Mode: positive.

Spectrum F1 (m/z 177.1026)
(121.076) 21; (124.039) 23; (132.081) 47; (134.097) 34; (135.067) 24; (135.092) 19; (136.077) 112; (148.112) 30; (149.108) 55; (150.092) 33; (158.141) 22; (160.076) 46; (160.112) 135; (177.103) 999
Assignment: Tentative composition C10H13N2O+. Retention 2.3 min.
Assigned peaks: 121.076 = C7H9N2+ | 132.081 = C9H10N+ | 134.097 = C9H12N+ | 135.067 = C8H9NO+• | 135.092 = C8H11N2+ | 136.077 = C8H10NO+ | 149.108 = C9H13N2+ | 150.092 = C9H12NO+ | 160.076 = C10H10NO+ | 177.103 = precursor

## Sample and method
Organism or sample type: Homo sapiens
Acquired on: Q Exactive
Study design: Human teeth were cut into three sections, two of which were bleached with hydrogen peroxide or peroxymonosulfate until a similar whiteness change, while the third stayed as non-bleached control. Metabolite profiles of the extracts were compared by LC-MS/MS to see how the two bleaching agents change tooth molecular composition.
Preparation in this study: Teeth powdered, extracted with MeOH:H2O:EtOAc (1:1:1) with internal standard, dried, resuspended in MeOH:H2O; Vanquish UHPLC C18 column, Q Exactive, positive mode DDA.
Material: tooth crown (enamel and dentin)
Method: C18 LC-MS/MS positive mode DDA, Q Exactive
Treatment: hydrogen peroxide bleaching
Data set: phase 3 300 human teeth samples
Tags: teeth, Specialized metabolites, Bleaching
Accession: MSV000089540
